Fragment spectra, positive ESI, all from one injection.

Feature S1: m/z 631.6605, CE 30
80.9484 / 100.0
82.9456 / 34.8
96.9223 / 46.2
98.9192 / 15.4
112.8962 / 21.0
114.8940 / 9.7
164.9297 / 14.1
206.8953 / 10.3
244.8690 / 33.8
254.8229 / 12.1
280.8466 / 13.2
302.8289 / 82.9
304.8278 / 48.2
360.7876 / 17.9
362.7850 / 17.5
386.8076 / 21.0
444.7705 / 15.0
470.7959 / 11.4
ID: Likely inorganic or metal-containing ion. It comes off at 1.1 min.

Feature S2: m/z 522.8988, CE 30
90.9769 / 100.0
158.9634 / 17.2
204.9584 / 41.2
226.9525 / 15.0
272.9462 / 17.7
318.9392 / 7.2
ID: Likely inorganic or metal-containing ion. It comes off at 1.1 min.

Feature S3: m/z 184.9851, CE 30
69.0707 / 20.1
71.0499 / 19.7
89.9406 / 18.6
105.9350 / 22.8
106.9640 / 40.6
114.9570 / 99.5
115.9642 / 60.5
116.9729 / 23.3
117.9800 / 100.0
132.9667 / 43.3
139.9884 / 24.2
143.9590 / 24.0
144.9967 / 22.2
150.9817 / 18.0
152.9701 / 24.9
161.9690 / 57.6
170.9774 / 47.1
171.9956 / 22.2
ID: Likely inorganic or metal-containing ion. It comes off at 0.2 min.

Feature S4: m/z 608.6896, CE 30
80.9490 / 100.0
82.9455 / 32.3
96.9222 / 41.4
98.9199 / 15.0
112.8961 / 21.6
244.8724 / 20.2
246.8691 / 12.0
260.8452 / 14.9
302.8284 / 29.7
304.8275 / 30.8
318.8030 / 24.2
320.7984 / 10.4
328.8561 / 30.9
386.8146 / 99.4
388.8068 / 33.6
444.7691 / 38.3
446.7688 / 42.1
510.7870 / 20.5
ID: Likely inorganic or metal-containing ion. It comes off at 1.1 min.

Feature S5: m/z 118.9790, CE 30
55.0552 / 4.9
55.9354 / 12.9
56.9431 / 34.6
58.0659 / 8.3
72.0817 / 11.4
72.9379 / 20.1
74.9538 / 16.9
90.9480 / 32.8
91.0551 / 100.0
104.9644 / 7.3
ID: Likely inorganic or metal-containing ion. It comes off at 0.9 min.

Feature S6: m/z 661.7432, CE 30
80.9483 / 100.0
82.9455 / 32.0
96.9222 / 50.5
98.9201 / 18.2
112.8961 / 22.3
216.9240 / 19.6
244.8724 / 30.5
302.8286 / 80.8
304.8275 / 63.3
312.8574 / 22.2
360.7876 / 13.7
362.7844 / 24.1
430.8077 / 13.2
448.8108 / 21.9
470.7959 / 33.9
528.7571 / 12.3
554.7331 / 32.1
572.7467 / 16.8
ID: Likely inorganic or metal-containing ion. It comes off at 1.1 min.

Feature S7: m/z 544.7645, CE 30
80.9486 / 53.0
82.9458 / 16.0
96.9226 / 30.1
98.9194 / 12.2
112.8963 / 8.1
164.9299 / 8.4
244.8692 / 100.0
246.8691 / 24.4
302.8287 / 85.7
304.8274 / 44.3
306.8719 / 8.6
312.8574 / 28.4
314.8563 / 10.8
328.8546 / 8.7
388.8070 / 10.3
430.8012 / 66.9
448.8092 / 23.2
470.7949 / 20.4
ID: Likely inorganic or metal-containing ion. It comes off at 1.1 min.

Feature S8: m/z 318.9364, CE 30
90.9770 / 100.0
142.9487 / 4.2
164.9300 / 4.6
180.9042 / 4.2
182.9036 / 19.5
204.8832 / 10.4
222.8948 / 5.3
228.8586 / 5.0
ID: Likely inorganic or metal-containing ion. It comes off at 1.1 min.

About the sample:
Organism or sample type: Homo sapiens
Mass spectrometer: Agilent 6545 QTOF
Preparation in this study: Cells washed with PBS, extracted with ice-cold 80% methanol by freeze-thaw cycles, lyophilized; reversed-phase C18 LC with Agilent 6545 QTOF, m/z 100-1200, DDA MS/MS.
Genotype: control (empty vector)
Extract: 80% methanol
Material: breast cancer cells
Strain: MDA-MB-231
Sample: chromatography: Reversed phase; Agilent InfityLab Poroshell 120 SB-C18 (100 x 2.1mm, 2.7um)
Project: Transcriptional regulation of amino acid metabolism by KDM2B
